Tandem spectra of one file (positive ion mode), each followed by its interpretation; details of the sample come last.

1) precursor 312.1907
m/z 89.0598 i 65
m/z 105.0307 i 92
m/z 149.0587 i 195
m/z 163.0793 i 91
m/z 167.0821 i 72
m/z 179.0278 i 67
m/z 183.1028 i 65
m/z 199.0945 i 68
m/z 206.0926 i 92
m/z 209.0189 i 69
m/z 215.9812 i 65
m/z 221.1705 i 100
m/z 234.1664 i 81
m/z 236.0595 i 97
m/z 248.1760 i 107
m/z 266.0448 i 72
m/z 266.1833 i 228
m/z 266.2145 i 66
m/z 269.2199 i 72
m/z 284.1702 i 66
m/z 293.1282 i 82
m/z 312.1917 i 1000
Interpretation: Tentative composition C15H26N3O4+. This spectrum alone may not be enough to confirm it. RT 2.1 min.

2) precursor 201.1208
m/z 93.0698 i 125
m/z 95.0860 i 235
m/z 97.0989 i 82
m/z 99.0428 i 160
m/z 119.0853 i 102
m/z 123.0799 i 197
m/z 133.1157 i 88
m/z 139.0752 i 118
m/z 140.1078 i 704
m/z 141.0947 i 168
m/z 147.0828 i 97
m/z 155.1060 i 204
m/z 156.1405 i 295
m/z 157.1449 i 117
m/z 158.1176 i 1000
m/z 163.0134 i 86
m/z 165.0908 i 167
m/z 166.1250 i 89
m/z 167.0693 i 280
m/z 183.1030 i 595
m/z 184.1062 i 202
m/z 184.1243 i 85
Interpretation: Unassigned. RT 2.2 min.

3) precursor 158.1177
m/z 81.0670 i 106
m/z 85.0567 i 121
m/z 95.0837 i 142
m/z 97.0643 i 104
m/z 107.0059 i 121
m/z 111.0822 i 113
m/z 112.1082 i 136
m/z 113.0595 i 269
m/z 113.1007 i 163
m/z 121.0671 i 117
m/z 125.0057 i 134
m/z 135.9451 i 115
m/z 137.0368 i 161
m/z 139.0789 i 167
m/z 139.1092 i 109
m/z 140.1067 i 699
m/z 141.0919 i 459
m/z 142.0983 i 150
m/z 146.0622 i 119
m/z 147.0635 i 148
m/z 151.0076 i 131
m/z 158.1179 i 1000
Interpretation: Ion formula C8H16NO2+; adduct and structure open. RT 2.3 min.

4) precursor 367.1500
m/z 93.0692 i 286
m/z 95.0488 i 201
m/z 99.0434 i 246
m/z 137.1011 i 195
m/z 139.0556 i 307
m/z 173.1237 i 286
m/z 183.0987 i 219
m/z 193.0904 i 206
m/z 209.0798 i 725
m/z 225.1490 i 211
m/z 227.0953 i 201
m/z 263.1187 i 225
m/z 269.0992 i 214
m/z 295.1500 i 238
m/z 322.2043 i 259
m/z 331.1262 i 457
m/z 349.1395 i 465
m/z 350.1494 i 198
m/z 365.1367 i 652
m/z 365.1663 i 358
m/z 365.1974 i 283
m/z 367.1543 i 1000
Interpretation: Candidate ion formulas, none certain: C17H23N2O7+ (72% of fragment height). The first would be C17H22N2O7 as [M+H]+. Assuming C17H23N2O7+: fragment formulas: 349.1395 C17H21N2O6+, 331.1262 C17H19N2O5+, 225.1490 C13H21O3+, 209.0798 C11H13O4+, 183.0987 C5H15N2O5+, 139.0556 C11H7+, 99.0434 C5H7O2+, 95.0488 C6H7O+, 93.0692 C7H9+. Neutral losses: H2O to 349.1395, 2 H2O to 331.1262. RT 2.5 min.

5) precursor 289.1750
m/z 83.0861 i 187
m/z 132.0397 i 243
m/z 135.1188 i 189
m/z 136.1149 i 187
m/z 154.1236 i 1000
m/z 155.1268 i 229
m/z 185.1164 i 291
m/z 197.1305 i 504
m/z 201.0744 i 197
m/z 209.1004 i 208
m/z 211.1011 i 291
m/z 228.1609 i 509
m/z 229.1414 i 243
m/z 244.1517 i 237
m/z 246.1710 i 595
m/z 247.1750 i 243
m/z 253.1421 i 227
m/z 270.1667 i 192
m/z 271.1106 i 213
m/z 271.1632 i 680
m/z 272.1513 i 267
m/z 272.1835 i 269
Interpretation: Candidate ion formulas, none certain: C13H25N2O5+ (49% of fragment height). The first would be C13H24N2O5 as [M+H]+. Assuming C13H25N2O5+: fragments: 272.1513 C13H22NO5+, 271.1632 C13H23N2O4+, 246.1710 C12H24NO4+, 228.1609 C12H22NO3+, 201.0744 C9H13O5+, 197.1305 C10H17N2O2+, 185.1164 C10H17O3+, 154.1236 C9H16NO+, 83.0861 C6H11+. Neutral losses: H2O to 271.1632, CH3NO to 244.1517. RT 2.7 min.

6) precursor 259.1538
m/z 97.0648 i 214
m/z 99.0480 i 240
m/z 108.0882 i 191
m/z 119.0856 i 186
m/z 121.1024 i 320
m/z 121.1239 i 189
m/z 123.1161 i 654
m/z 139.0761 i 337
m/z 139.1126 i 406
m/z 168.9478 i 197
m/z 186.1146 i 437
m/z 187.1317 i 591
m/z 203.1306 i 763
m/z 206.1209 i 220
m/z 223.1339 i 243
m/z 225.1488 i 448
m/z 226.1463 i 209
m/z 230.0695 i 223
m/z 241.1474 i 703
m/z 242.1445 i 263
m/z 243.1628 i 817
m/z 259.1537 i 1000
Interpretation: Neutral losses: 2 H2O to 223.1339. Small ions: 121.1024 C9H13+, 119.0856 C9H11+. RT 3.4 min.

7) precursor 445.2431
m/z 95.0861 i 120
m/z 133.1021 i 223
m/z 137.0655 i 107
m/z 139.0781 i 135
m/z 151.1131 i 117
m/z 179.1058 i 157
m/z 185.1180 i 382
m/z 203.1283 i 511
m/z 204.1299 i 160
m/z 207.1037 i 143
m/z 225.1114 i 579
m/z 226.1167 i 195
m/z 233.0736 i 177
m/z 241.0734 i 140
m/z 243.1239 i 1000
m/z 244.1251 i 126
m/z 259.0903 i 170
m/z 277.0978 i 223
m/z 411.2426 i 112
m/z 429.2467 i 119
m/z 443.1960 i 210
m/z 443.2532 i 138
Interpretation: Small ions: 151.1131 C10H15O+, 133.1021 C10H13+, 95.0861 C7H11+. RT 3.6 min.

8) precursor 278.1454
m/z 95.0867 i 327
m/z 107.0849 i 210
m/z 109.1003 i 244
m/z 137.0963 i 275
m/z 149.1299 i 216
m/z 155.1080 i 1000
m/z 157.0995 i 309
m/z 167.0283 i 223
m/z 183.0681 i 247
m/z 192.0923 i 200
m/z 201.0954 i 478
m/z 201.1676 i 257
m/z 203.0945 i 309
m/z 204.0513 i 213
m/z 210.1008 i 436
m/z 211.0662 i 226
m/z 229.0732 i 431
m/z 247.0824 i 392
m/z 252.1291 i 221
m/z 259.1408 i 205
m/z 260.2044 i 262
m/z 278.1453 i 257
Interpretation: Small ions: 155.1080 C9H15O2+, 95.0867 C7H11+. RT 3.8 min.

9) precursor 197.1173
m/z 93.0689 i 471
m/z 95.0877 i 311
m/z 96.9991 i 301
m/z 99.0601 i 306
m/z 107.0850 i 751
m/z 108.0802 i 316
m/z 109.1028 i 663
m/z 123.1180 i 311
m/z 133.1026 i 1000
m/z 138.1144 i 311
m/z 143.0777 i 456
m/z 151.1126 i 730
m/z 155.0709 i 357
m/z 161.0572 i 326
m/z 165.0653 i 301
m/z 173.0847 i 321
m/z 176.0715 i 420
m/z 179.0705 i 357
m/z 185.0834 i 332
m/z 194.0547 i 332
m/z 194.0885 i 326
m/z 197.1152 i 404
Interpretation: Ion formula C11H17O3+; adduct and structure open. Some main peaks are unassigned, so the spectrum may be mixed. RT 3.9 min.

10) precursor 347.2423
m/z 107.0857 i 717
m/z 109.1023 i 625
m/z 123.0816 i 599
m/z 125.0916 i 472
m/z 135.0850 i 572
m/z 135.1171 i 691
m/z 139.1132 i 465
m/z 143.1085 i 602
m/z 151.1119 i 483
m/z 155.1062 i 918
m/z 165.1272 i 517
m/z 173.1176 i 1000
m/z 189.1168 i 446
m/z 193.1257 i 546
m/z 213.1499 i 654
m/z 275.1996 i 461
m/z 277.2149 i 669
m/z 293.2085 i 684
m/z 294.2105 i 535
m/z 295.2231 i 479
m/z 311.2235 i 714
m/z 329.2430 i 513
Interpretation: Tentative composition C18H35O6+. This ion alone may not settle the call. RT 4.4 min.

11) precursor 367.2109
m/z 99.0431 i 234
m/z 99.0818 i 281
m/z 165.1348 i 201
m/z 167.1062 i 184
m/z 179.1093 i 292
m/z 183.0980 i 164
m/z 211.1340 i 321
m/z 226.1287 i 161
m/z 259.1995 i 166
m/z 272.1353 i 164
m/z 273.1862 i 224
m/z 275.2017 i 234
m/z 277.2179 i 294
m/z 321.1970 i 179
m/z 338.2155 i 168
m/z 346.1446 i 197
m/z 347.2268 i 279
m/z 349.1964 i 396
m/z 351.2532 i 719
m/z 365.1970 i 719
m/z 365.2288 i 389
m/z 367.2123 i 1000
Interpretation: Small ions: 99.0818 C6H11O+. RT 4.4 min.

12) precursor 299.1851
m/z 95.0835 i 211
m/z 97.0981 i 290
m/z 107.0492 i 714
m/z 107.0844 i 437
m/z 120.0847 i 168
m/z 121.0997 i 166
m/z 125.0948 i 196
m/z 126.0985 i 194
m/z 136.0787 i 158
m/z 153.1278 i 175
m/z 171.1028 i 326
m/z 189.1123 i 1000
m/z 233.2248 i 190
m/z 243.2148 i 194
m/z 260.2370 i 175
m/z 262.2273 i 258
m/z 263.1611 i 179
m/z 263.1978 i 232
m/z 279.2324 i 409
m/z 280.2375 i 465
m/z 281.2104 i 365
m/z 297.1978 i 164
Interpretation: Tentatively Artemether, COC1OC2OC3(C)CCC4C(C)CCC(C1C)C24OO3 (C16H26O5, [M+H]+). Some main peaks are unassigned, so the spectrum may be mixed. RT 5.1 min.

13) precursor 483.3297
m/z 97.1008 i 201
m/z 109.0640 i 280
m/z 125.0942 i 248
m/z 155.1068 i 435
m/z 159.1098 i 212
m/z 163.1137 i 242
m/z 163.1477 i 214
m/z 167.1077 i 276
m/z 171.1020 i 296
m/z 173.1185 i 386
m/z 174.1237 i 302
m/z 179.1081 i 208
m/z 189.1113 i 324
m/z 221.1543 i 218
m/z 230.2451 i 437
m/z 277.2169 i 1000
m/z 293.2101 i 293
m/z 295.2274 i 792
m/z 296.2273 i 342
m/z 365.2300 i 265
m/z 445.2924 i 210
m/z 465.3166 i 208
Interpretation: Neutral losses: H2O to 465.3166. Small ions: 97.1008 C7H13+. RT 5.2 min.

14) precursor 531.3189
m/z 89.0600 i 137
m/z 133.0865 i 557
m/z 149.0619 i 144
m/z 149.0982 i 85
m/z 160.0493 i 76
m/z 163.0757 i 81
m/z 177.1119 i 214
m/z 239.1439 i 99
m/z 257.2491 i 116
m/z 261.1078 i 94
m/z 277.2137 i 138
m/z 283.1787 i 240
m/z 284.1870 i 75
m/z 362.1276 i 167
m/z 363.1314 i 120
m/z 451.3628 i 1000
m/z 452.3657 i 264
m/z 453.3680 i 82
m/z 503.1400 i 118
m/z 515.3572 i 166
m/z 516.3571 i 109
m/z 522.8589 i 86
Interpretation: Tentative composition C24H51O10S+. Confidence 0.57. RT 6.2 min.
Possible structures for C24H50O10S [M+H]+ (probability): CCCCCCCCCCCCOCCOCCOCCOCCOCCOCCOS(=O)(=O)O, p=45% | something else, p=55%
Peak assignments: 451.3628: C24H51O7+ (SO3 lost) | 363.1314: C12H27O10S+ (C12H24 lost) | 257.2491: C16H33O2+ | 239.1439: C17H19O+ | 177.1119: C8H17O4+ | 163.0757: C10H11O2+ | 149.0982: C7H17OS+ | 149.0619: C6H13O2S+ | 133.0865: C6H13O3+ | 89.0600: C4H9O2+

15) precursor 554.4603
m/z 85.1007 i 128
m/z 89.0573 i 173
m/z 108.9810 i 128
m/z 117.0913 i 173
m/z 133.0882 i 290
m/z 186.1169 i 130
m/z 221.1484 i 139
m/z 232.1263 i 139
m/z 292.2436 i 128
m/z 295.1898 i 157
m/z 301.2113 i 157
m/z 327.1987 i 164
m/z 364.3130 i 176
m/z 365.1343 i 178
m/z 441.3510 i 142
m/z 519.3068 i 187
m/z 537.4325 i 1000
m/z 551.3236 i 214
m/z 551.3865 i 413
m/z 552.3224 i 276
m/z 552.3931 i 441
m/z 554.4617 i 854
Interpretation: Neutral losses: NH3 to 537.4325. Small ions: 85.1007 C6H13+. RT 7.8 min.

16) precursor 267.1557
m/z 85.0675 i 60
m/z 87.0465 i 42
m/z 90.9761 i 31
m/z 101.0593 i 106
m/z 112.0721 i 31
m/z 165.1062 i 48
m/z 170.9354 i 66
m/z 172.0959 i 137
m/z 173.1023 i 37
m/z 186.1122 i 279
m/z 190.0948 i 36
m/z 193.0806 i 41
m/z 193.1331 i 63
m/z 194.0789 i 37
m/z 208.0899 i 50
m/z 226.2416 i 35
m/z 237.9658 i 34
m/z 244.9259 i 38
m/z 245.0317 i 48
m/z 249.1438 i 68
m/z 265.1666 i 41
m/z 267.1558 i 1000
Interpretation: Candidate ion formulas, none certain: C10H23N2O6+ (43% of fragment height). Neutral losses: H2O to 249.1438. RT 9.6 min.

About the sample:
Organism or sample type: Homo sapiens
MS platform: maXis (Bruker Daltonics maXis series)
Preparation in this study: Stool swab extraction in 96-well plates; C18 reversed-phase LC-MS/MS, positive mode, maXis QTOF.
Sample: material: human stool
Title: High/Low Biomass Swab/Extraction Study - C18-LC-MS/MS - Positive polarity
Keywords: HighBiomass, LowBiomass
